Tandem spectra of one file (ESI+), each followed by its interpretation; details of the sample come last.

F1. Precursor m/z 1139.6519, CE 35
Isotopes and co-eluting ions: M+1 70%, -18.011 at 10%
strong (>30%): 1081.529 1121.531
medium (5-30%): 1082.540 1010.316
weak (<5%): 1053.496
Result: Ion formula probably C60H92KN8O11+. This ion alone may not settle the call. Some main peaks are unassigned, so the spectrum may be mixed. RT 50.9 min.

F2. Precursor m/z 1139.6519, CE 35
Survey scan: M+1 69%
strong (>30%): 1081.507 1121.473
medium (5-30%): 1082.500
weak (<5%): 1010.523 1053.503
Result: Ion formula probably C60H92KN8O11+. This ion alone may not settle the call. Some main peaks are unassigned, so the spectrum may be mixed. RT 50.9 min.

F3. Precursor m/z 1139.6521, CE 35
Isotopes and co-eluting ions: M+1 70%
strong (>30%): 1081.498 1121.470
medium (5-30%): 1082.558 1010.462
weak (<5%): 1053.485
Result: Ion formula probably C60H92KN8O11+. This ion alone may not settle the call. Some main peaks are unassigned, so the spectrum may be mixed. RT 50.9 min.

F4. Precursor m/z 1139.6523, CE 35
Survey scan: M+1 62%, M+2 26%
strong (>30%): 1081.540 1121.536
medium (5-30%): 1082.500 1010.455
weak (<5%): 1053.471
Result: Ion formula probably C60H92KN8O11+. This ion alone may not settle the call. Some main peaks are unassigned, so the spectrum may be mixed. RT 51.0 min.

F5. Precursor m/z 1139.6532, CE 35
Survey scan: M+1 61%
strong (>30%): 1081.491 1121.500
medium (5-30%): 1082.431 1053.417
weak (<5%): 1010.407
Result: Ion formula probably C60H92KN8O11+. This ion alone may not settle the call. Some main peaks are unassigned, so the spectrum may be mixed. RT 51.0 min.

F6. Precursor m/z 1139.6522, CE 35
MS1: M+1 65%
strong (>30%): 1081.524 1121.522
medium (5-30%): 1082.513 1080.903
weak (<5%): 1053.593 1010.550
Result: Ion formula probably C60H92KN8O11+. This ion alone may not settle the call. Some main peaks are unassigned, so the spectrum may be mixed. RT 51.0 min.

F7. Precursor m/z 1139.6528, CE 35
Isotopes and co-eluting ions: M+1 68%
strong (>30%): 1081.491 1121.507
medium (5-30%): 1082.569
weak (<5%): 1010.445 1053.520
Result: Ion formula probably C60H92KN8O11+. This ion alone may not settle the call. Some main peaks are unassigned, so the spectrum may be mixed. RT 51.0 min.

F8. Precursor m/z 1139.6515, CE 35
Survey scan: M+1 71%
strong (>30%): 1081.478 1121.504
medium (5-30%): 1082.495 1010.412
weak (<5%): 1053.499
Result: Ion formula probably C60H92KN8O11+. This ion alone may not settle the call. Some main peaks are unassigned, so the spectrum may be mixed. RT 51.1 min.

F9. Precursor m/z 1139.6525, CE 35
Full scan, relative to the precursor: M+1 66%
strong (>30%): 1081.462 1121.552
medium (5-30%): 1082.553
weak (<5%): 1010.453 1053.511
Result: Ion formula probably C60H92KN8O11+. This ion alone may not settle the call. Some main peaks are unassigned, so the spectrum may be mixed. RT 51.3 min.

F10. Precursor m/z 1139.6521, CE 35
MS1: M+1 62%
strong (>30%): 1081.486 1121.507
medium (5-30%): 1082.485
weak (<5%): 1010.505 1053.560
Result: Ion formula probably C60H92KN8O11+. This ion alone may not settle the call. Some main peaks are unassigned, so the spectrum may be mixed. RT 51.3 min.

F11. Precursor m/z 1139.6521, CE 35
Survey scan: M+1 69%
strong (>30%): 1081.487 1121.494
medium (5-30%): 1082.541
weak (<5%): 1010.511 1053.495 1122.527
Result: Ion formula probably C60H92KN8O11+. This ion alone may not settle the call. Some main peaks are unassigned, so the spectrum may be mixed. RT 51.3 min.

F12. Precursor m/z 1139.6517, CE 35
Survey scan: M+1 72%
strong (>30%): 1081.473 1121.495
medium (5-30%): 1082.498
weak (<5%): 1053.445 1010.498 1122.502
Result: Ion formula probably C60H92KN8O11+. This ion alone may not settle the call. Some main peaks are unassigned, so the spectrum may be mixed. RT 51.3 min.

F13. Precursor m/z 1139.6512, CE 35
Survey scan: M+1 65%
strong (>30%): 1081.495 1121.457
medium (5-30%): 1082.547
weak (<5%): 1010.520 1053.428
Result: Ion formula probably C60H92KN8O11+. This ion alone may not settle the call. Some main peaks are unassigned, so the spectrum may be mixed. RT 51.4 min.

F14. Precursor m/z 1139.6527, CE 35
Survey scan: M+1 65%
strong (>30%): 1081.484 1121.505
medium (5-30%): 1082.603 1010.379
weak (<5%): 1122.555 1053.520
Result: Ion formula probably C60H92KN8O11+. This ion alone may not settle the call. Some main peaks are unassigned, so the spectrum may be mixed. RT 51.4 min.

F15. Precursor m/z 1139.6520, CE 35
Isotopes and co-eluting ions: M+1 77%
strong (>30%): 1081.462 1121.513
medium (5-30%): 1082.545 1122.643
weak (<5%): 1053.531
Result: Ion formula probably C60H92KN8O11+. This ion alone may not settle the call. Some main peaks are unassigned, so the spectrum may be mixed. RT 51.4 min.

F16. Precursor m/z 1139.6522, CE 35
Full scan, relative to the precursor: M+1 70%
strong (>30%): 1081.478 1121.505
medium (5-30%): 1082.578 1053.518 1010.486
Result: Ion formula probably C60H92KN8O11+. This ion alone may not settle the call. Some main peaks are unassigned, so the spectrum may be mixed. RT 51.5 min.

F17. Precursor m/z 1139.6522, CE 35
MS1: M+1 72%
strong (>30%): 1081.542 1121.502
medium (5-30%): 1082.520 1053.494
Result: Ion formula probably C60H92KN8O11+. This ion alone may not settle the call. Some main peaks are unassigned, so the spectrum may be mixed. RT 51.5 min.

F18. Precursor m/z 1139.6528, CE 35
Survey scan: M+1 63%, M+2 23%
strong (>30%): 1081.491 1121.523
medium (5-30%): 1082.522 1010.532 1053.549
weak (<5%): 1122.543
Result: Ion formula probably C60H92KN8O11+. This ion alone may not settle the call. Some main peaks are unassigned, so the spectrum may be mixed. RT 51.5 min.

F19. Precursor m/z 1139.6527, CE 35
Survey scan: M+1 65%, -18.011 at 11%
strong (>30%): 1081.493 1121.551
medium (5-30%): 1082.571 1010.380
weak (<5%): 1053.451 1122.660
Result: Ion formula probably C60H92KN8O11+. This ion alone may not settle the call. Some main peaks are unassigned, so the spectrum may be mixed. RT 51.6 min.

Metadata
Organism listed for the study: Spinacia oleracea
Acquired on: LTQ-FT (Thermo Fisher Scientific)
Sample: tissue: leaf; organism: Spinacia oleracea; treatment: no film; cultivar: Nihon
